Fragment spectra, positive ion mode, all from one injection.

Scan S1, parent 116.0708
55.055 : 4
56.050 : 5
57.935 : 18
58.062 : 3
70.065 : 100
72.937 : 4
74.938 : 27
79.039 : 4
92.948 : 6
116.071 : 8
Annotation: Likely Proline, O=C(O)C1CCCN1 (C5H9NO2, [M+H]+). Likely class: Carboxylic acids and derivatives. A better scan would help confirm this. Retention time: 319 s.
Chance of each structure for C5H9NO2 [M+H]+: Proline, O=C(O)C1CCCN1 0.84; other 0.16
Peak assignments: 55.055 C4H7+ loss of CH3NO2; 56.050 C3H6N+ loss of C2H4O2; 70.065 C4H8N+ pyrrolinium (proline/pyrrolidine immonium); 116.071 precursor

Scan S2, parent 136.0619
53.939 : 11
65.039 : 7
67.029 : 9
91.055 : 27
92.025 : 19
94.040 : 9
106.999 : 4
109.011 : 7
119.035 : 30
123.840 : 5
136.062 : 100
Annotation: Losses from the precursor: NH3 to 119.035. Small ions: 119.035 C5H3N4+, 94.040 C4H4N3+, 92.025 C4H2N3+, 91.055 C7H7+, 67.029 C3H3N2+, 65.039 C5H5+. Retention time: 321 s.

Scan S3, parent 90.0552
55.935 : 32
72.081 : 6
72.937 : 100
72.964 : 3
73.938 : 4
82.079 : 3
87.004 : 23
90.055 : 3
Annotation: Best ion formula, uncertain: C3H8NO2+. Some main peaks are unassigned, so the spectrum may be mixed. Retention time: 322 s.

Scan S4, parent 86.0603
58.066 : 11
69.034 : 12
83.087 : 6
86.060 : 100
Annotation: Best ion formula, uncertain: C4H8NO+. Retention time: 322 s.
Chance of each structure for C4H7NO [M+H]+: crotonoamide, CC=CC(N)=O 0.14; Methacrylamide, C=C(C)C(N)=O 0.07; 3-ethenyloxiran-2-amine, C=CC1OC1N 0.05; 3-aminobut-3-en-2-one, C=C(N)C(C)=O 0.05; other 0.69
Peak assignments: 58.066 C3H8N+ loss of CO; 69.034 C4H5O+ loss of NH3; 86.060 precursor

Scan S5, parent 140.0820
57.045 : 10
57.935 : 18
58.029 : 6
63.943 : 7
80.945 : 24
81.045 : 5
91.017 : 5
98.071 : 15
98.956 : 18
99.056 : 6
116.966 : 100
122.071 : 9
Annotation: C6H10N3O+; most likely C6H9N3O as [M+H]+. No structure assigned. Some main peaks are unassigned, so the spectrum may be mixed. Retention time: 323 s.

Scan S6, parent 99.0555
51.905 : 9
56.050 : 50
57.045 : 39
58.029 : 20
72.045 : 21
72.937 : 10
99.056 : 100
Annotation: Best ion formula, uncertain: C4H7N2O+. Retention time: 323 s.
Peak assignments: 56.050 C3H6N+ loss of HNCO; 57.045 C2H5N2+ loss of C2H2O; 58.029 C2H4NO+ loss of C2H3N; 72.045 C3H6NO+ loss of HCN; 99.056 precursor

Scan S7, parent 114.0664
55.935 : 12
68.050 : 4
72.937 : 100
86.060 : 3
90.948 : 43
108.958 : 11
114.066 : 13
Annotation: Best ion formula, uncertain: C4H8N3O+. A better scan would help confirm this. Some main peaks are unassigned, so the spectrum may be mixed. Retention time: 327 s.

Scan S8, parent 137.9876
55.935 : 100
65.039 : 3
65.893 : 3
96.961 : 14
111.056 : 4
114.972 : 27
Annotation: Likely inorganic or metal-containing ion. Retention time: 328 s.

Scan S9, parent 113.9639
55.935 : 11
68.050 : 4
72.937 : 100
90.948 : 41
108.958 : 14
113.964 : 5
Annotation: Probably not a sample metabolite as such: iron adduct ion, FeC2H4NO+. Retention time: 334 s.

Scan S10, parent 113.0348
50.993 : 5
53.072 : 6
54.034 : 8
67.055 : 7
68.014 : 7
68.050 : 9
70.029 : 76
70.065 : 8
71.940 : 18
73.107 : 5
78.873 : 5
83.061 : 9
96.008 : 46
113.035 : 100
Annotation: Likely Uracil, O=c1cc[nH]c(=O)[nH]1 (C4H4N2O2, [M+H]+). Likely class: Diazines. Retention time: 339 s.
Chance of each structure for C4H4N2O2 [M+H]+: Uracil, O=c1cc[nH]c(=O)[nH]1 0.71; 4-iminooxazin-3-one, N=c1cco[nH]c1=O 0.04; other 0.25
Peak assignments: 54.034 C3H4N+ loss of CHNO2; 68.014 C3H2NO+ loss of CH3NO; 70.029 C3H4NO+ loss of HNCO; 96.008 C4H2NO2+ loss of NH3; 113.035 precursor

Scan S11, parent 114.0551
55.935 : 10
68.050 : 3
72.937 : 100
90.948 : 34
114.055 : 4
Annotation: Best ion formula, uncertain: C5H8NO2+. Some main peaks are unassigned, so the spectrum may be mixed. Retention time: 343 s.

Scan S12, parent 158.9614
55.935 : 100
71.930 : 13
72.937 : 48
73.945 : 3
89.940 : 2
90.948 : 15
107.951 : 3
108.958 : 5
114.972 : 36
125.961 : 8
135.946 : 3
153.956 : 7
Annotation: Likely inorganic or metal-containing ion. Retention time: 344 s.

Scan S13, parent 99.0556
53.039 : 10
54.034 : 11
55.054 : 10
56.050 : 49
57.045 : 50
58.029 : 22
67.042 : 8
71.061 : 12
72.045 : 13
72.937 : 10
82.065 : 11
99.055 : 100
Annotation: Best ion formula, uncertain: C4H7N2O+. Retention time: 349 s.
Peak assignments: 54.034 C3H4N+ loss of CH3NO; 56.050 C3H6N+ loss of HNCO; 57.045 C2H5N2+ loss of C2H2O; 58.029 C2H4NO+ loss of C2H3N; 71.061 C3H7N2+ loss of CO; 72.045 C3H6NO+ loss of HCN; 99.055 precursor

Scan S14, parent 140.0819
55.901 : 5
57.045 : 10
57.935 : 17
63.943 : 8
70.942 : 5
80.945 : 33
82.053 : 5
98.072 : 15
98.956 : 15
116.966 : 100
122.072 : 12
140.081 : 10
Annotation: C6H10N3O+; most likely C6H9N3O as [M+H]+. No structure assigned. Some main peaks are unassigned, so the spectrum may be mixed. Retention time: 350 s.

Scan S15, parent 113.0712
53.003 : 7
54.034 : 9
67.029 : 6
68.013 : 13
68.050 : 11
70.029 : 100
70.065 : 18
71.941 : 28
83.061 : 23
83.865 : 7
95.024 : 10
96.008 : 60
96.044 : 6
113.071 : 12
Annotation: Best ion formula, uncertain: C5H9N2O+. Retention time: 354 s.
Peak assignments: 53.003 C3HO+ loss of C2H8N2; 54.034 C3H4N+ loss of C2H5NO; 67.029 C3H3N2+ loss of C2H6O; 68.013 C3H2NO+ loss of C2H7N; 68.050 C4H6N+ loss of CH3NO; 70.029 C3H4NO+ loss of C2H5N; 70.065 C4H8N+ loss of HNCO; 83.061 C4H7N2+ loss of CH2O; 96.044 C5H6NO+ loss of NH3; 113.071 precursor

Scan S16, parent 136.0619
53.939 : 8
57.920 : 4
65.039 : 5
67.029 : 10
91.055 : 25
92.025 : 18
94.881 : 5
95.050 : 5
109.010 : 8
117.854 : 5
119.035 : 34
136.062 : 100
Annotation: Losses from the precursor: NH3 to 119.035. Small ions: 119.035 C5H3N4+, 95.050 C6H7O+, 92.025 C4H2N3+, 91.055 C7H7+, 67.029 C3H3N2+, 65.039 C5H5+. Retention time: 354 s.

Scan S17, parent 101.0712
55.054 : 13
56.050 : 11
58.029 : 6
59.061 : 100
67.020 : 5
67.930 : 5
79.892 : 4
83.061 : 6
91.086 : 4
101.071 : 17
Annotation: C4H9N2O+; most likely C4H8N2O as [M+H]+. No structure assigned. Likely class: Carboxylic acids and derivatives. Retention time: 354 s.
Chance of each structure for C4H8N2O [M+H]+: N-(1-aminoethylidene)acetamide, CC(=O)N=C(C)N 0.19; N-(methyliminomethyl)acetamide, CN=CNC(C)=O 0.05; other 0.76
Peak assignments: 56.050 C3H6N+ loss of CH3NO; 58.029 C2H4NO+ loss of C2H5N; 59.061 C2H7N2+ loss of C2H2O; 83.061 C4H7N2+ loss of H2O; 101.071 precursor

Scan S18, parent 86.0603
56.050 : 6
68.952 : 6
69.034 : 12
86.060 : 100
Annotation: Best ion formula, uncertain: C4H8NO+. Retention time: 355 s.
Chance of each structure for C4H7NO [M+H]+: 2-aminocyclobutan-1-one, NC1CCC1=O 0.08; 3-methyl-2H-oxet-2-amine, CC1=COC1N 0.04; 2-(aminomethyl)prop-2-enal, C=C(C=O)CN 0.04; 3-methylazetidin-2-one, CC1CNC1=O 0.03; other 0.81
Peak assignments: 56.050 C3H6N+ loss of CH2O; 69.034 C4H5O+ loss of NH3; 86.060 precursor

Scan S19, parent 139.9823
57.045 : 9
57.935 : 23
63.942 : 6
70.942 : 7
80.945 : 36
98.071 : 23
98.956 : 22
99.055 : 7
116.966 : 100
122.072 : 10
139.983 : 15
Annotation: Likely inorganic or metal-containing ion. Retention time: 355 s.

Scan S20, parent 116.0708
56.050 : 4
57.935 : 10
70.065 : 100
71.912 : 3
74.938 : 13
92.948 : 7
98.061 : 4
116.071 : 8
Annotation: [M+H]+ of C5H9NO2; probably Proline, O=C(O)C1CCCN1 or a near isomer. Likely class: Carboxylic acids and derivatives. Retention time: 358 s.
Chance of each structure for C5H9NO2 [M+H]+: Proline, O=C(O)C1CCCN1 0.38; 2-(prop-1-enylamino)acetic acid, CC=CNCC(=O)O 0.03; other 0.59
Peak assignments: 56.050 C3H6N+ loss of C2H4O2; 70.065 C4H8N+ loss of CH2O2; 116.071 precursor

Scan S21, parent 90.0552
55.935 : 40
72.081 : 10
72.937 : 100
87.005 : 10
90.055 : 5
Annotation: Best ion formula, uncertain: C3H8NO2+. Some main peaks are unassigned, so the spectrum may be mixed. Retention time: 362 s.

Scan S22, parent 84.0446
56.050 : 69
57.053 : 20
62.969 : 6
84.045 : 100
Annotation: Best ion formula, uncertain: C4H6NO+. A better scan would help confirm this. Retention time: 370 s.
Peak assignments: 56.050 C3H6N+ loss of CO; 84.045 precursor

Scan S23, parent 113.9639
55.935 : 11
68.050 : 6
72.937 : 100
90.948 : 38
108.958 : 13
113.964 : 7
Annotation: Probably not a sample metabolite as such: iron adduct ion, FeC2H4NO+. Retention time: 373 s.

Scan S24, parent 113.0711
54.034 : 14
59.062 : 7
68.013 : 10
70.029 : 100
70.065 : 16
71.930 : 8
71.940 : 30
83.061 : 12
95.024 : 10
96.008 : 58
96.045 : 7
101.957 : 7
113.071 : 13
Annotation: Best ion formula, uncertain: C5H9N2O+. Retention time: 375 s.
Peak assignments: 54.034 C3H4N+ loss of C2H5NO; 68.013 C3H2NO+ loss of C2H7N; 70.029 C3H4NO+ loss of C2H5N; 70.065 C4H8N+ loss of HNCO; 83.061 C4H7N2+ loss of CH2O; 96.045 C5H6NO+ loss of NH3; 113.071 precursor

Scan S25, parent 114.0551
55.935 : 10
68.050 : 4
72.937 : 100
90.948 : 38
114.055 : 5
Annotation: Best ion formula, uncertain: C5H8NO2+. Some main peaks are unassigned, so the spectrum may be mixed. Retention time: 376 s.

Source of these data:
Acquired on: Orbitrap Fusion Lumos
Preparation in this study: Orbitrap Fusion Lumos LC-MS/MS of authentic standards for comparison with mushroom extract.
Study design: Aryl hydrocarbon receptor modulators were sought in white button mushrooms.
Material: benzothiazole
Run type: standard
Study: Isolation and Identification of Aryl Hydrocarbon Receptor Modulators in White Button Mushrooms (Agaricus bisporus)
Repository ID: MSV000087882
